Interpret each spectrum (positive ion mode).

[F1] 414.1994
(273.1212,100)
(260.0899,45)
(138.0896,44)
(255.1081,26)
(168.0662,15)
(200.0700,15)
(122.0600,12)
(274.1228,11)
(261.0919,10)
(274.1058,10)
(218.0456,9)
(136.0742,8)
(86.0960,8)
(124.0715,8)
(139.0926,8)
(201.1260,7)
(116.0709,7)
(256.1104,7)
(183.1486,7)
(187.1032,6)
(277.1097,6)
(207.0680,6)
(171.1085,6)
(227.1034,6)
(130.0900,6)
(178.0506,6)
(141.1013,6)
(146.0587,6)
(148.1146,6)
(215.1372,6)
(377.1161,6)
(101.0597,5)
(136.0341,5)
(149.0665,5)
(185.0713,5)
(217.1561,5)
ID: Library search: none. Formula: undetermined. By mass alone: 168.0662 C8H10NO3+, 122.0600 C7H8NO+, 116.0709 C5H10NO2+, 86.0960 C5H12N+. RT 183 s.

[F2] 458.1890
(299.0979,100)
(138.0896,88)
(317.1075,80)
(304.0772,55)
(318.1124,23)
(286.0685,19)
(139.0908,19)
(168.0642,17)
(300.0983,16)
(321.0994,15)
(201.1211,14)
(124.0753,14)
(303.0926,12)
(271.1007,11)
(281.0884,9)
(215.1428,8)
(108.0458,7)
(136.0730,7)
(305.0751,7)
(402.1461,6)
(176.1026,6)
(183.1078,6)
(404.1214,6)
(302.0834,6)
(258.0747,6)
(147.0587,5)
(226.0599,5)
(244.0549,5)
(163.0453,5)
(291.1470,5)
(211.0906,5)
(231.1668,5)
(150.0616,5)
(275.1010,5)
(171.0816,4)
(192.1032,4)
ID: Ion formula probably C23H28N3O7+. This scan alone may not settle the call. RT 206 s.

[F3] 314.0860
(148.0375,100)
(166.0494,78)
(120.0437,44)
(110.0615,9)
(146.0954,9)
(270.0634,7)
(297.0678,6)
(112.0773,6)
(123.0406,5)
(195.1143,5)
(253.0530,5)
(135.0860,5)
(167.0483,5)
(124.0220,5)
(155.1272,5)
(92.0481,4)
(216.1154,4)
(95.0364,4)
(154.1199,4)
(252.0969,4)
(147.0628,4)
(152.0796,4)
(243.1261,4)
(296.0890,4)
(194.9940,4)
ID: Ion formula probably C13H16NO8+. This scan alone may not settle the call. Estimated probability 0.75. RT 197 s.
Annotated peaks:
- m/z 167.0483 C12H7O+
- m/z 166.0494 C8H8NO3+
- m/z 146.0954 C10H12N+
- m/z 120.0437 C7H6NO+

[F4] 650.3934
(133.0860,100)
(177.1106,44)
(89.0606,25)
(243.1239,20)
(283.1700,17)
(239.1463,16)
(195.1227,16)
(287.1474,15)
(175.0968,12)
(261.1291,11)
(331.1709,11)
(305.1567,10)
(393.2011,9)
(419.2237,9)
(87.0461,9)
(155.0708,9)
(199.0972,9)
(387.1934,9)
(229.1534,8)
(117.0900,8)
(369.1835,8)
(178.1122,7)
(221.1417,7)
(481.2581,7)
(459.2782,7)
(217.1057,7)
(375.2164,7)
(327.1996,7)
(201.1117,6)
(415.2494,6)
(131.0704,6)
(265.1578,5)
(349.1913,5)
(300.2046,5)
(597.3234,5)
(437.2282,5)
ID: Ion formula probably C28H60NO15+. This scan alone may not settle the call. Estimated probability 0.72. RT 238 s.
Structure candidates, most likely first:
- COC(=O)CCOCCOCCOCCOCCOCCOCCOCCOCCOCCOCCOCCOCCO as [M+NH4]+, p=25%
- NOCCOCCOCCOCCOCCOCCOCCOCCOCCOCCOCCOCCOCCOCCO as [M+H]+, p=12%
- CC(=O)OCCOCCOCCOCCOCCOCCOCCOCCOCCOCCOCCOCCOCCO as [M+NH4]+, p=4%
- other, p=59%
Annotated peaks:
- m/z 459.2782 C20H43O11+
- m/z 327.1996 C14H31O8+
- m/z 287.1474 C14H23O6+
- m/z 283.1700 C19H23O2+
- m/z 265.1578 C19H21O+
- m/z 243.1239 C15H17NO2+•
- m/z 217.1057 C10H17O5+
- m/z 201.1117 C10H17O4+
- m/z 199.0972 C10H15O4+
- m/z 195.1227 C8H19O5+
- m/z 175.0968 C8H15O4+
- m/z 155.0708 C8H11O3+
- m/z 133.0860 C6H13O3+
- m/z 131.0704 C6H11O3+
- m/z 117.0900 C6H13O2+

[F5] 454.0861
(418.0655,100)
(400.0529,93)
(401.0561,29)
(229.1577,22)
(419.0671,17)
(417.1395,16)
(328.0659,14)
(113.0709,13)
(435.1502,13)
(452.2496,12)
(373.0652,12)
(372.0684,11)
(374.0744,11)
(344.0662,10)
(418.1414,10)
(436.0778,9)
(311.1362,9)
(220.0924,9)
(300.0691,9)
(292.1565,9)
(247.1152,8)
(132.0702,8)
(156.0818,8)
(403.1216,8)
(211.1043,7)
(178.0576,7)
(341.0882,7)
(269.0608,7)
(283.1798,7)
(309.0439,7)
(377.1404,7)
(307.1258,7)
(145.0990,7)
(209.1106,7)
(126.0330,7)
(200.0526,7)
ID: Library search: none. Candidate ion formulas, none certain: C22H20N3O4S2+ 0.17. Mass differences fit 2 H2O to 418.0655. By mass alone: 113.0709 C5H9N2O+. RT 229 s.

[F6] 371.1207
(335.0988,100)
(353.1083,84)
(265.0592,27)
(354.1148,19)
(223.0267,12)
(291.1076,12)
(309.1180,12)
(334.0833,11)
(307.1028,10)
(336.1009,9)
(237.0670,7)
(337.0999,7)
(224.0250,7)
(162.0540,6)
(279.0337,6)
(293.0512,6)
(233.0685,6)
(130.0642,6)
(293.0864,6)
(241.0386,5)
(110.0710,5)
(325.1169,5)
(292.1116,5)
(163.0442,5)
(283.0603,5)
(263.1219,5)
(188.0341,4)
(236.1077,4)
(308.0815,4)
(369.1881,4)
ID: Ion formula probably C19H19N2O6+. This scan alone may not settle the call. RT 211 s.

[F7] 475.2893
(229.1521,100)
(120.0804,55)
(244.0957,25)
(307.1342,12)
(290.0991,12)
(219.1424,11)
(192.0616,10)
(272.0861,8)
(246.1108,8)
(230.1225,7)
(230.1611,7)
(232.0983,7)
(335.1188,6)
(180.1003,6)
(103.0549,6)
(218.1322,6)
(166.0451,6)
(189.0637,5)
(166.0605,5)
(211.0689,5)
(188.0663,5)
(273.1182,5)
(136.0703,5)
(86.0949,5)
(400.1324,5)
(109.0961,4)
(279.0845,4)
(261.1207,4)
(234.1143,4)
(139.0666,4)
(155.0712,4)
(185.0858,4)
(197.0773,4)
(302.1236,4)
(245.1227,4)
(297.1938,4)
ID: Ion formula C25H39N4O5+; adduct and structure open. This scan alone may not settle the call. Some main peaks are unassigned, so the spectrum may be mixed. RT 236 s.

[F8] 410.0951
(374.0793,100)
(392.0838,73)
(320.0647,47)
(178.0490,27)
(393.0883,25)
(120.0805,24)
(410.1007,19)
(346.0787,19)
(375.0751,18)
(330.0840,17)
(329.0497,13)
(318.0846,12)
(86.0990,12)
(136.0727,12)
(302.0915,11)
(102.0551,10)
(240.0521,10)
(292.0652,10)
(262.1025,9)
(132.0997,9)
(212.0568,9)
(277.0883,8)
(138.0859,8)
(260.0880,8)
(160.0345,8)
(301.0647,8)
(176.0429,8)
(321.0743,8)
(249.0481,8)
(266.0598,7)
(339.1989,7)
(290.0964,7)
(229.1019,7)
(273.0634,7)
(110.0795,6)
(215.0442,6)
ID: Likely formula C20H15N3O7 ([M+H]+, ion C20H16N3O7+). RT 217 s.

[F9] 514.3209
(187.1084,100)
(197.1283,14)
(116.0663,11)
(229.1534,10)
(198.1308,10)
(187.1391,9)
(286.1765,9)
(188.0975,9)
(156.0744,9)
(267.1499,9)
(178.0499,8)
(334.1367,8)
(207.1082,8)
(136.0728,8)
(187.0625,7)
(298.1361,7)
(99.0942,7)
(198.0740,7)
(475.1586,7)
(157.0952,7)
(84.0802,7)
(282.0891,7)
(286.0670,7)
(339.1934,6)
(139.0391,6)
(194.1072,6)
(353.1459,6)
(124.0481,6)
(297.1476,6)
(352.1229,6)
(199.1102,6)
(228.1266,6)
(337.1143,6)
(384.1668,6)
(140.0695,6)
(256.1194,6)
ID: Likely formula C24H43N5O7 ([M+H]+, ion C24H44N5O7+). This scan alone may not settle the call. Estimated probability 0.73. RT 210 s.
Annotated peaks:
- m/z 334.1367 C11H20N5O7+
- m/z 298.1361 C8H20N5O7+
- m/z 286.1765 C13H24N3O4+
- m/z 286.0670 C10H12N3O7+
- m/z 267.1499 C17H19N2O+
- m/z 256.1194 C13H14N5O+
- m/z 229.1534 C11H21N2O3+
- m/z 207.1082 C6H15N4O4+
- m/z 197.1283 C10H17N2O2+
- m/z 187.1084 C8H15N2O3+
- m/z 178.0499 C9H8NO3+
- m/z 140.0695 C7H10NO2+
- m/z 139.0391 C7H7O3+
- m/z 84.0802 C5H10N+

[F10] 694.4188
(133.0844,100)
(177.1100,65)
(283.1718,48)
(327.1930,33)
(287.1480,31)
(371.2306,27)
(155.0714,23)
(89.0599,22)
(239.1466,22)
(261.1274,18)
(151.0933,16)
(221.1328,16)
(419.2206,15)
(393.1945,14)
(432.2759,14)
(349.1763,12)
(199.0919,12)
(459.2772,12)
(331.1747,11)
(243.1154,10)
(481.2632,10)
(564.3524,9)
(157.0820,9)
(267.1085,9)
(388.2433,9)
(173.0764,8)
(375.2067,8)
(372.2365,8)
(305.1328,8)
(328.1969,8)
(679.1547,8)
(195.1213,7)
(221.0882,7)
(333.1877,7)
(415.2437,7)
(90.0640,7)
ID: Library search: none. Formula: undetermined. By mass alone: 89.0599 C4H9O2+. Possible markers: 89.0599 (polyethylene glycol unit). RT 239 s.

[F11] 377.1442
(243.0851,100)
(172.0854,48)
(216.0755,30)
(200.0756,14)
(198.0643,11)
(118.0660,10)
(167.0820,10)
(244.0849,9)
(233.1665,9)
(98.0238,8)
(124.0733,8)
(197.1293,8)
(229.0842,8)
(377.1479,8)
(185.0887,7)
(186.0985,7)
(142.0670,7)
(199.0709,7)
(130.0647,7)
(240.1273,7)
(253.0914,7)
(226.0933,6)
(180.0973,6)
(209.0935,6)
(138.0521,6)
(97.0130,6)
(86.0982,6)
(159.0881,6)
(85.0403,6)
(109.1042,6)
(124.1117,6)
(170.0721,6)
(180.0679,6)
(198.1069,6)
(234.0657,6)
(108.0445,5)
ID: Tentatively Riboflavin, Cc1cc2nc3c(=O)[nH]c(=O)nc-3n(CC(O)C(O)C(O)CO)c2cc1C (C17H20N4O6, [M+H]+). Class: Pteridines and derivatives. Estimated probability 0.56. RT 193 s.
Structure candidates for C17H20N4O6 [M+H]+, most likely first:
- Riboflavin, Cc1cc2nc3c(=O)[nH]c(=O)nc-3n(CC(O)C(O)C(O)CO)c2cc1C, p=56%
- Cc1ccc2c(nc3c(=O)[nH]c(=O)nc-3n2CC(O)C(O)C(O)CO)c1C, p=7%
- other, p=37%
Annotated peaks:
- m/z 377.1479 C17H21N4O6+ (precursor)
- m/z 253.0914 C10H13N4O4+
- m/z 243.0851 C11H15O6+
- m/z 234.0657 C14H8N3O+
- m/z 216.0755 C11H10N3O2+
- m/z 199.0709 C8H11N2O4+
- m/z 198.0643 C8H10N2O4+•
- m/z 197.1293 C10H17N2O2+
- m/z 180.0973 C5H14N3O4+
- m/z 167.0820 C8H11N2O2+
- m/z 159.0881 C5H11N4O2+
- m/z 130.0647 C9H8N+
- m/z 124.1117 C8H14N+
- m/z 108.0445 C6H6NO+
- m/z 98.0238 C4H4NO2+
- m/z 97.0130 CH5O5+
- m/z 85.0403 C3H5N2O+

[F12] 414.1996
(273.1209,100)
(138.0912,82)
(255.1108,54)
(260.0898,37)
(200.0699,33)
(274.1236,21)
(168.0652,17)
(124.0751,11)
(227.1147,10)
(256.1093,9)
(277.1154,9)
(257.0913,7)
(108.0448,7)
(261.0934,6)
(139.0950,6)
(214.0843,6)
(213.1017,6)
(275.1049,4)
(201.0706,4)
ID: Ion formula probably C22H28N3O5+. This scan alone may not settle the call. Estimated probability 0.62. RT 210 s.
Annotated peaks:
- m/z 275.1049 C19H15O2+
- m/z 260.0898 C14H14NO4+
- m/z 257.0913 C14H13N2O3+
- m/z 255.1108 C12H17NO5+•
- m/z 213.1017 C13H13N2O+
- m/z 200.0699 C12H10NO2+
- m/z 168.0652 C8H10NO3+
- m/z 138.0912 C8H12NO+
- m/z 124.0751 C7H10NO+
- m/z 108.0448 C6H6NO+

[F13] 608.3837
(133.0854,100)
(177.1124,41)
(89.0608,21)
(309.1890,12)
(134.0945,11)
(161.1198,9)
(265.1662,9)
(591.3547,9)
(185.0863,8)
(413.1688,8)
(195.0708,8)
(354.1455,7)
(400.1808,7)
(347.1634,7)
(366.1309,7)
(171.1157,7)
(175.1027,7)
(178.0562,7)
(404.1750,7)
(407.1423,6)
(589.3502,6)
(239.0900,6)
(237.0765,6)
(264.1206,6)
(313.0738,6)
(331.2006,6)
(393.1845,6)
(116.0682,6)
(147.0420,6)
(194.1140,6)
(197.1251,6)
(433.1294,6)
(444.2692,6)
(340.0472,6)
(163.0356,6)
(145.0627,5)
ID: Likely HO-PEG13-OH, OCCOCCOCCOCCOCCOCCOCCOCCOCCOCCOCCOCCOCCO (C26H54O14, [M+NH4]+). Class: Organooxygen compounds. Estimated probability 0.85. RT 212 s.
Structure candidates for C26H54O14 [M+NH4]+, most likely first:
- HO-PEG13-OH, OCCOCCOCCOCCOCCOCCOCCOCCOCCOCCOCCOCCOCCO, p=85%
- other, p=15%
Annotated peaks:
- m/z 591.3547 C26H55O14+
- m/z 309.1890 C14H29O7+ (*CCOCCOCCOCCOCCOCCOCCO)
- m/z 239.0900 C12H15O5+
- m/z 237.0765 C12H13O5+
- m/z 177.1124 C8H17O4+ (*CCOCCOCCOCCO)
- m/z 171.1157 C13H15+
- m/z 133.0854 C6H13O3+ (*CCOCCOCCO)

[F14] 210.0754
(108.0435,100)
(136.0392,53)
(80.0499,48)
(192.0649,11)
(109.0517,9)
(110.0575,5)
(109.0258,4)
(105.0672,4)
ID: Tentatively 2-hydroxy-5-(propanoylamino)benzoic acid, CCC(=O)Nc1ccc(O)c(C(=O)O)c1 (C10H11NO4, [M+H]+). Class: Benzene and substituted derivatives. Estimated probability 0.61. RT 202 s.
Structure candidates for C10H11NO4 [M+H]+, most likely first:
- 2-hydroxy-5-(propanoylamino)benzoic acid, CCC(=O)Nc1ccc(O)c(C(=O)O)c1, p=61%
- other, p=39%
Annotated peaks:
- m/z 192.0649 C10H10NO3+
- m/z 136.0392 C7H6NO2+
- m/z 108.0435 C6H6NO+
- m/z 80.0499 C5H6N+

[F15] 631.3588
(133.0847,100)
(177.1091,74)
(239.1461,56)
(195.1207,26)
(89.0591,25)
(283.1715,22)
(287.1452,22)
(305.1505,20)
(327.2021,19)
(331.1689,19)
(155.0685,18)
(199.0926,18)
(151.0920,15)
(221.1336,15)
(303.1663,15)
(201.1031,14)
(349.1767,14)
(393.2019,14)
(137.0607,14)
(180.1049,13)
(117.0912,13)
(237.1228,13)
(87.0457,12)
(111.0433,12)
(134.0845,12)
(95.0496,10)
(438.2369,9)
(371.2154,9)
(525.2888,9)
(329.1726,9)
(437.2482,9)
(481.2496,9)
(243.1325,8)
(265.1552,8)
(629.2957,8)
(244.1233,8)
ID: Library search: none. Formula: undetermined. By mass alone: 117.0912 C6H13O2+, 95.0496 C6H7O+, 89.0591 C4H9O2+. Possible markers: 89.0591 (polyethylene glycol unit). RT 236 s.

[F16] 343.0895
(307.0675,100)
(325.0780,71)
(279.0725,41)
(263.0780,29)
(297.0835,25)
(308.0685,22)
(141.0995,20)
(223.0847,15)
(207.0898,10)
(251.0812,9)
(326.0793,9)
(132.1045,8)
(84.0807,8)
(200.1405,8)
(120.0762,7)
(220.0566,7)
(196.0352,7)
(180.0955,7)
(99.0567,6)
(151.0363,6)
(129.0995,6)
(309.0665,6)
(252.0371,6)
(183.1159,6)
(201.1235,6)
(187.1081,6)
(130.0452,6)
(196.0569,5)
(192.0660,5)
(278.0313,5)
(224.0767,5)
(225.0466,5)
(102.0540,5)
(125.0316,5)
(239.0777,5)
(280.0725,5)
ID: Ion formula probably C17H15N2O6+. This scan alone may not settle the call. RT 183 s.

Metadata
Organisms in the study include: Homo sapiens, Bacteria
Acquired on: Orbitrap Fusion
Preparation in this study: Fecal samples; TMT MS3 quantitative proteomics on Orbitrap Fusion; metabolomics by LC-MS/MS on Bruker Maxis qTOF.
Dataset: UC Severity Multiomics MSV000082094
